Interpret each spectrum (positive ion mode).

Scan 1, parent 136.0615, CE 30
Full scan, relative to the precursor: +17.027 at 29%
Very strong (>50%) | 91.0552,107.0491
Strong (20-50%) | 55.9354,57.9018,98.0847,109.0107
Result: Ion formula probably C5H6N5+. May be an in-source fragment. Elutes at 26.4 min.

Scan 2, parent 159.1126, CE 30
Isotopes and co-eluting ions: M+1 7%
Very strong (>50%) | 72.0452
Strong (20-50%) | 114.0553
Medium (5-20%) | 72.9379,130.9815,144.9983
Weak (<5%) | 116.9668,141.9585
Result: Tentatively N,N-dimethylmorpholine-4-carboxamide, CN(C)C(=O)N1CCOCC1 or a related isomer (C7H14N2O2, [M+H]+). Elutes at 26.4 min.
Chance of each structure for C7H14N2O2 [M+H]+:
  N,N-dimethylmorpholine-4-carboxamide, CN(C)C(=O)N1CCOCC1, p=0.48
  not listed, p=0.52
Peak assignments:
  72.0452 C3H6NO+ (C4H9NO lost)
  114.0553 C5H8NO2+ (C2H7N lost)

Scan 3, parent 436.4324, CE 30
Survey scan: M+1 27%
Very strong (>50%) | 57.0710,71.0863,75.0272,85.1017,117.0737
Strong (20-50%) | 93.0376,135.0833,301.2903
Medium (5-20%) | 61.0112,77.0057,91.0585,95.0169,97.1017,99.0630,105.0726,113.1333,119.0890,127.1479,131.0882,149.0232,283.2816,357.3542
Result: Low-mass fragments fit 113.1333 C8H17+, 97.1017 C7H13+, 85.1017 C6H13+, 71.0863 C5H11+. Elutes at 26.4 min.

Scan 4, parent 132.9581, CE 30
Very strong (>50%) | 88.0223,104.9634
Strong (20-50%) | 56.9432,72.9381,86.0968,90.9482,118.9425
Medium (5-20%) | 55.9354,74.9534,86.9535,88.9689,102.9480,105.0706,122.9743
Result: Likely inorganic or metal-containing ion. The spectrum may be mixed. Elutes at 26.4 min.

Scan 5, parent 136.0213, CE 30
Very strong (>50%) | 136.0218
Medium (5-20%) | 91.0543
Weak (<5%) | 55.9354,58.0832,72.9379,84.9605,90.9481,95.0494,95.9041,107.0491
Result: No confident match or formula. Elutes at 26.4 min.

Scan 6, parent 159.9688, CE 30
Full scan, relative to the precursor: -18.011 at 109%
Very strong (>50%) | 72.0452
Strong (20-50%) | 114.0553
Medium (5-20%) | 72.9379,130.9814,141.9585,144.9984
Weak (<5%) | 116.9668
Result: Likely inorganic or metal-containing ion. This scan alone may not settle the call. Elutes at 26.4 min.

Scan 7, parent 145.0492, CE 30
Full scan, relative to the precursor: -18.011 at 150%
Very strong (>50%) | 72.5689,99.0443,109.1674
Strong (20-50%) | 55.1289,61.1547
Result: Ion formula C6H9O4+; adduct and structure open. This scan alone may not settle the call. Elutes at 26.4 min.

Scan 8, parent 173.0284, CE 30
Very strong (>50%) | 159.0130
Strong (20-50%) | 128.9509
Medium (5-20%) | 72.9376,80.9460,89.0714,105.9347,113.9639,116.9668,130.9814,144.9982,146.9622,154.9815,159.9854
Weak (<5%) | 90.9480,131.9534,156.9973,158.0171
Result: Likely inorganic or metal-containing ion. Elutes at 26.4 min.

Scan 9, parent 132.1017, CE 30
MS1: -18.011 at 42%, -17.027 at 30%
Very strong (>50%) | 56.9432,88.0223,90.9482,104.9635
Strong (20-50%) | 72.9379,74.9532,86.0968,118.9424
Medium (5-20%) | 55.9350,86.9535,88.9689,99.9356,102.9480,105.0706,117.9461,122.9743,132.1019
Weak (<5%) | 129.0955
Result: Ion formula C6H14NO2+; adduct and structure open. Some main peaks are unassigned, so the spectrum may be mixed. Elutes at 26.4 min.

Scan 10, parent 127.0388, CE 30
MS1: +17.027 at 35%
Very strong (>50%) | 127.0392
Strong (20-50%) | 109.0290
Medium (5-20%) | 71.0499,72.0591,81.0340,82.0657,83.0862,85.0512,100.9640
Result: Ion formula probably C6H7O3+. Elutes at 26.4 min.

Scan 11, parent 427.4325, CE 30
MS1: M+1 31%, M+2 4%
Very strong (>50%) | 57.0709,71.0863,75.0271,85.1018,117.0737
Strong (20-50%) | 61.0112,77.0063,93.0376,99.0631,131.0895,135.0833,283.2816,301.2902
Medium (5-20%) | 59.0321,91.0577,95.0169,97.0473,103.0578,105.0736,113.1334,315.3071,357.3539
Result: Low-mass fragments fit 113.1334 C8H17+, 85.1018 C6H13+, 71.0863 C5H11+. Elutes at 26.5 min.

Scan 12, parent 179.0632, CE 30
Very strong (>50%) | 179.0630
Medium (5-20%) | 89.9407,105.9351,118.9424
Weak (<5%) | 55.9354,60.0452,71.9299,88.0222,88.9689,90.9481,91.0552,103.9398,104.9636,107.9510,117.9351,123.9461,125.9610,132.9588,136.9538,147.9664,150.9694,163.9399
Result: Likely inorganic or metal-containing ion. Elutes at 26.5 min.

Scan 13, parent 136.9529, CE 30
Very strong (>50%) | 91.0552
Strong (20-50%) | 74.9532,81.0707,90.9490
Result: Reads as iron adduct ion (FeCH5O4+). This scan alone may not settle the call. Elutes at 26.5 min.

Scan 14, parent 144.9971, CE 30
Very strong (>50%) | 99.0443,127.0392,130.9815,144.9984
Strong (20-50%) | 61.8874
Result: Likely inorganic or metal-containing ion. This scan alone may not settle the call. Elutes at 26.5 min.

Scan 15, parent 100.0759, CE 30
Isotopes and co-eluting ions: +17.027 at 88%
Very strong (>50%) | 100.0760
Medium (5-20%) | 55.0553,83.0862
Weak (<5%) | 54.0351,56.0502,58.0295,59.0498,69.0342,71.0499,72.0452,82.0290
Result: Ion formula probably C5H10NO+. Elutes at 26.5 min.
Peak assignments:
  55.0553 C4H7+ (CH3NO lost)
  56.0502 C3H6N+ (C2H4O lost)
  58.0295 C2H4NO+ (C3H6 lost)
  59.0498 C3H7O+ (C2H3N lost)
  69.0342 C4H5O+ (CH5N lost)
  71.0499 C4H7O+ (CH3N lost)
  72.0452 C3H6NO+ (C2H4 lost)
  100.0760 C5H10NO+ precursor

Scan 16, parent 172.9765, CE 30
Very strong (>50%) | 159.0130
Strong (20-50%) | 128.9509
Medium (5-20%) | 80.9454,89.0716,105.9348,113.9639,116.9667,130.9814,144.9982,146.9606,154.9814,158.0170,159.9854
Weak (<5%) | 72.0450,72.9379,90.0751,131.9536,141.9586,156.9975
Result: Likely inorganic or metal-containing ion. Elutes at 26.5 min.

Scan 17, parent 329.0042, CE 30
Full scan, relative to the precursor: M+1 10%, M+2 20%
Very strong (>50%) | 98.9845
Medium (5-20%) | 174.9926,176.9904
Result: Ion formula probably C9H19Cl3O4P+. Likely class: Organic phosphoric acids and derivatives. What was isolated is the M+2 isotope of that ion. Elutes at 26.5 min.

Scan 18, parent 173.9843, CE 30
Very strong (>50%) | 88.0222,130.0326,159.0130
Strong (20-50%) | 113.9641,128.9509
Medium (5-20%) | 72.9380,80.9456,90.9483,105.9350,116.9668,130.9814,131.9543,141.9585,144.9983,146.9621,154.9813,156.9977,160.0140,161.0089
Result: Likely inorganic or metal-containing ion. This scan alone may not settle the call. Elutes at 26.5 min.

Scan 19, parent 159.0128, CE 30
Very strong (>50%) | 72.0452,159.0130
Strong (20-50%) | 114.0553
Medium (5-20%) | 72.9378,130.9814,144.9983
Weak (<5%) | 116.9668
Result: Likely inorganic or metal-containing ion. This scan alone may not settle the call. Elutes at 26.5 min.

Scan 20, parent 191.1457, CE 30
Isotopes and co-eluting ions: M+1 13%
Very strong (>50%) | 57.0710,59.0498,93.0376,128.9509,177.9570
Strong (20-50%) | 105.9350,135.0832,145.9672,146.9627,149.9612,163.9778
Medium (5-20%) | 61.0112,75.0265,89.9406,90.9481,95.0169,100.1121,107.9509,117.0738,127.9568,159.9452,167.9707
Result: Mass differences fit C4H8 to 135.0832. Low-mass fragments fit 59.0498 C3H7O+. Elutes at 26.5 min.

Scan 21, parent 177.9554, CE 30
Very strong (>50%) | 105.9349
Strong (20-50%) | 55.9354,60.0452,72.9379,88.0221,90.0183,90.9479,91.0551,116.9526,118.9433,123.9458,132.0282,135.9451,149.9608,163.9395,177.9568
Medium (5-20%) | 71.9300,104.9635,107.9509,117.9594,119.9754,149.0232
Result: Likely inorganic or metal-containing ion. Elutes at 26.5 min.

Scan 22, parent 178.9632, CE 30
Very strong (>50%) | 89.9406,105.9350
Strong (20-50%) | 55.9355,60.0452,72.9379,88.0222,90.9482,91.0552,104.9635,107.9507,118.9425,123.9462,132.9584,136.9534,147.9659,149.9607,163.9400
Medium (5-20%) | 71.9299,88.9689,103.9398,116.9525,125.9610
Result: Likely inorganic or metal-containing ion. Elutes at 26.5 min.

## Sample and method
Species: Homo sapiens
Mass spectrometer: Agilent 6545 QTOF
Extract: 80% methanol
Genotype: KDM2B knockdown (shKDM2B)
Material: breast cancer cells
Strain: MDA-MB-231
Sample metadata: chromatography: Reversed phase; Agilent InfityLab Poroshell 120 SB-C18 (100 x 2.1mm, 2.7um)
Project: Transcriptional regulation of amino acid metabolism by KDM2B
